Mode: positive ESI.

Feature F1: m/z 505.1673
strong (>30%): 203.052 [C6H12NaO6+] 505.169 [precursor]
medium (5-30%): 325.105 [C17H18NaO5+] 137.060 [C8H9O2+] 140.068
weak (<5%): 79.891
Tentatively Hovetrichoside A, COc1cc(C(CO)C(OC2OC(CO)C(O)C(O)C2O)c2ccc(O)c(OC)c2)ccc1O or a related isomer (C23H30O11, [M+Na]+). Class: Stilbenes. It comes off at 1.5 min.
Ranked candidates for C23H30O11 [M+Na]+: 0.60 Hovetrichoside A, COc1cc(C(CO)C(OC2OC(CO)C(O)C(O)C2O)c2ccc(O)c(OC)c2)ccc1O | 0.40 something else

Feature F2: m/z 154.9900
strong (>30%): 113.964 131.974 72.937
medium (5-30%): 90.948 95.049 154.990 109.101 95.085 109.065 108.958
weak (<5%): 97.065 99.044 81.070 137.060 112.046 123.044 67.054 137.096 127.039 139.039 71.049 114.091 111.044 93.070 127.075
Likely inorganic or metal-containing ion. It comes off at 1.5 min.

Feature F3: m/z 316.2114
strong (>30%): 102.091 [C5H12NO+] 316.211 [precursor]
medium (5-30%): 123.117 [C9H15+] 216.123 [C10H18NO4+] 62.060 [C2H8NO+] 149.059 [C9H9O2+] 150.063 81.070 [C6H9+]
weak (<5%): 115.039 [C5H7O3+] 176.091 [C7H14NO4+] 128.107 159.065 84.081 197.081 103.095 194.057 209.081 184.170
Tentatively COC(=O)CCC(=O)OCCN1C(C)(C)CC(O)CC1(C)C or a related isomer (C16H29NO5, [M+H]+). It comes off at 1.5 min.
Ranked candidates for C16H29NO5 [M+H]+: 0.32 COC(=O)CCC(=O)OCCN1C(C)(C)CC(O)CC1(C)C | 0.06 C=C(CC(=O)OC)OOCCN1C(C)(C)CC(O)CC1(C)C | 0.05 COC(=O)CCC(=O)OCCN1C(C)(C)CCC(O)C1(C)C | 0.03 COC(=O)CCC(=O)OC1CC(C)(C)N(CCO)C(C)(C)C1 (in silico) | 0.54 something else

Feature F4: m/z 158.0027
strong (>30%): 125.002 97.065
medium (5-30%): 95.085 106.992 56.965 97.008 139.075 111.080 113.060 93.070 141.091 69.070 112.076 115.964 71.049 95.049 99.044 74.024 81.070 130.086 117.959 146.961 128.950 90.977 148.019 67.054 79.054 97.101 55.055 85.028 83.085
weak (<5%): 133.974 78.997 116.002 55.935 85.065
Small ions: 85.028 C4H5O2+. No confident formula. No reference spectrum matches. It comes off at 1.5 min.

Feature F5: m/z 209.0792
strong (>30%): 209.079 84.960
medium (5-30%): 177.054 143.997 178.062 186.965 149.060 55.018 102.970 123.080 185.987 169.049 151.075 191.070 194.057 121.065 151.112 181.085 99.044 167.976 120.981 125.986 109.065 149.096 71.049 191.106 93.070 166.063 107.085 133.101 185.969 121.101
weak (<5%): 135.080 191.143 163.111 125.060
Small ions: 169.049 C8H9O4+, 151.075 C9H11O2+, 149.096 C10H13O+, 135.080 C9H11O+, 133.101 C10H13+, 125.060 C7H9O2+, 123.080 C8H11O+, 121.101 C9H13+, 121.065 C8H9O+, 109.065 C7H9O+, 107.085 C8H11+, 99.044 C5H7O2+, 93.070 C7H9+, 71.049 C4H7O+, 55.018 C3H3O+. No confident formula. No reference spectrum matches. It comes off at 1.6 min.

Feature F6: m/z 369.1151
strong (>30%): 369.114 [precursor]
medium (5-30%): 167.070 [C9H11O3+] 137.059 [C8H9O2+]
weak (<5%): 145.086 [C7H13O3+] 318.895 328.881 351.178 59.049 [C3H7O+] 71.067
Tentative composition C15H22NaO9+. A better scan would help confirm this. It comes off at 1.6 min.
Ranked candidates for C15H22O9 [M+Na]+: 0.22 aucubin, OCC1=CC(O)C2C=COC(OC3OC(CO)C(O)C(O)C3O)C12 | 0.78 something else

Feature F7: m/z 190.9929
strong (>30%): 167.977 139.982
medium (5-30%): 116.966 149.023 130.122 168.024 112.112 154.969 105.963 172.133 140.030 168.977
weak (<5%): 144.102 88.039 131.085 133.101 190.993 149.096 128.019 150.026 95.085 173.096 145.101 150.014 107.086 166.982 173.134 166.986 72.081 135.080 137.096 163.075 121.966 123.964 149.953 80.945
Likely inorganic or metal-containing ion. It comes off at 1.6 min.

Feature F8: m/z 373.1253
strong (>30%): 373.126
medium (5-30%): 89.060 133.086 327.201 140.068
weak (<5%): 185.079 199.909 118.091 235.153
Small ions: 133.086 C6H13O3+, 89.060 C4H9O2+. Often a marker: 133.086 (polyethylene glycol unit), 89.060 (polyethylene glycol unit); isomers are possible. No confident formula. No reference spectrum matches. It comes off at 1.6 min.

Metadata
Source given for the study: built environment
MS platform: Q Exactive
Extract: 50% ethanol
Setting: office building
Method: C18 positive ESI Q Exactive Plus
Material: metal surface swab
Surface location: garbage_can
Dataset: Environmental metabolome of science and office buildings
Tags: built environment
Accession: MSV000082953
